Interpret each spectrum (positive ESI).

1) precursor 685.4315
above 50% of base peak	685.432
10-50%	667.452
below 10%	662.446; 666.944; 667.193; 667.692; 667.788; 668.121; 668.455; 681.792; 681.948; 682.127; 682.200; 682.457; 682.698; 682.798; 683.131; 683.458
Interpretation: Best ion formula, uncertain: C42H63NaO4P+. This ion alone may not settle the call. Elutes at 11.3 min.

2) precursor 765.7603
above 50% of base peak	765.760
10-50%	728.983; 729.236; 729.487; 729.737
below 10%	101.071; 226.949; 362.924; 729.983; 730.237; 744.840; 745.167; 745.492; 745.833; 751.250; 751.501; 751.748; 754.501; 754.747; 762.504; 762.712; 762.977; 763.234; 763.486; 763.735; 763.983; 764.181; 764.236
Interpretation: Losses from the precursor: 2 H2O to 729.737. Low-mass fragments fit 101.071 C4H9N2O+. Elutes at 11.4 min.

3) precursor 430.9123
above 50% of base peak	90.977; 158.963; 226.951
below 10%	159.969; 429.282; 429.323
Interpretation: Likely inorganic or metal-containing ion. Confidence 0.80. Elutes at 11.5 min.

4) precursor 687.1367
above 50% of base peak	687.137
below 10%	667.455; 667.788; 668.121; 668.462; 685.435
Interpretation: Likely inorganic or metal-containing ion. A better scan would help confirm this. Confidence 0.78. Elutes at 11.5 min.

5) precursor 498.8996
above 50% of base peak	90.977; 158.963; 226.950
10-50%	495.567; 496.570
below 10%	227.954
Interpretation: Probably not a sample metabolite as such: salt cluster ion, C7H3O10F6Na6+. Confidence 0.96. Elutes at 11.5 min.

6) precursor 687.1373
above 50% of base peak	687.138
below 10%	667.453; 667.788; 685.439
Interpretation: Likely inorganic or metal-containing ion. A better scan would help confirm this. Confidence 0.78. Elutes at 11.5 min.

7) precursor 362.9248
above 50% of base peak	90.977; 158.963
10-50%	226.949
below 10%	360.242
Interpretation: Likely inorganic or metal-containing ion. Confidence 0.80. Elutes at 11.5 min.

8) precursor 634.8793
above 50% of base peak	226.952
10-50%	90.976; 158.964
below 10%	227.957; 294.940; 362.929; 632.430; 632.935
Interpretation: Likely inorganic or metal-containing ion. Confidence 0.80. Elutes at 11.8 min.

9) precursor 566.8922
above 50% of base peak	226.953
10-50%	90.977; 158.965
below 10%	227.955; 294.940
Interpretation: Likely inorganic or metal-containing ion. Confidence 0.80. Elutes at 11.9 min.

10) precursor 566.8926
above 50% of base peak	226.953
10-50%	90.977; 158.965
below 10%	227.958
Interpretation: Likely inorganic or metal-containing ion. Confidence 0.80. Elutes at 11.9 min.

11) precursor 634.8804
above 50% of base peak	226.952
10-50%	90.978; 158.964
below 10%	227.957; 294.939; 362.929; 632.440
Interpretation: Likely inorganic or metal-containing ion. Confidence 0.80. Elutes at 11.9 min.

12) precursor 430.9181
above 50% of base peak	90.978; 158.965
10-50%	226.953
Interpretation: Probably not a sample metabolite as such: salt cluster ion, C6H6O12Na7+. Confidence 0.84. Elutes at 12.0 min.

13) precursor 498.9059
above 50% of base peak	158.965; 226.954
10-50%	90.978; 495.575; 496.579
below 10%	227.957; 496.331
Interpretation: Probably not a sample metabolite as such: salt cluster ion, C7H3O10F6Na6+. Confidence 0.96. Elutes at 12.0 min.

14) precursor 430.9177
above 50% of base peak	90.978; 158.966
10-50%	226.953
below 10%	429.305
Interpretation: Probably not a sample metabolite as such: salt cluster ion, C6H6O12Na7+. Confidence 0.84. Elutes at 12.0 min.

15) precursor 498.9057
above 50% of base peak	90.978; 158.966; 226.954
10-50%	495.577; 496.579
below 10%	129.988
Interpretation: Likely inorganic or metal-containing ion. Confidence 0.80. Elutes at 12.0 min.

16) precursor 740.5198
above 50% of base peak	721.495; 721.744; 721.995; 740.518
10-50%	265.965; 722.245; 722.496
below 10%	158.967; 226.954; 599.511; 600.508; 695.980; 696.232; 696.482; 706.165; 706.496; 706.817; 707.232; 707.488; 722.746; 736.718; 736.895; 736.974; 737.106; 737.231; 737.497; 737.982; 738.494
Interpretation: Best ion formula, uncertain: C41H75NO8P+. A better scan would help confirm this. Much of the strong signal is not assigned to this ion. Elutes at 12.1 min.

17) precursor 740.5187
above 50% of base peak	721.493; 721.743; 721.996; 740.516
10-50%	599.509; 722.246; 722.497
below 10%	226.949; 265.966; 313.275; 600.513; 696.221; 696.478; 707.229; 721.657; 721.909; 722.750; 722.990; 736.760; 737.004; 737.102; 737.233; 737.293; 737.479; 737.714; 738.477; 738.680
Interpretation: Composition C41H75NO8P+; not identified further. A better scan would help confirm this. Elutes at 12.1 min.

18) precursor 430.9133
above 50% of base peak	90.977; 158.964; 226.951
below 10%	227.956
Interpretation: Likely inorganic or metal-containing ion. Confidence 0.80. Elutes at 12.2 min.

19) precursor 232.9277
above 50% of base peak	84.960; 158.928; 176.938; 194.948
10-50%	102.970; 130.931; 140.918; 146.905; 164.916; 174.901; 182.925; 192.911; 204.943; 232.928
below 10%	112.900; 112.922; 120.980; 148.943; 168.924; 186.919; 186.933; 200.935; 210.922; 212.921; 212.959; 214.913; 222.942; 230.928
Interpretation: Likely inorganic or metal-containing ion. Confidence 0.80. Elutes at 12.3 min.

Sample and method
Source: Mus musculus
Instrument: impact
Preparation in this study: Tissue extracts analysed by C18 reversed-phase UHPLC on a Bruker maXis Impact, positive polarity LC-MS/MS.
Run details: treatment: Candida colonization; material: vagina; method: C18 RP-UHPLC positive maXis Impact
Tags: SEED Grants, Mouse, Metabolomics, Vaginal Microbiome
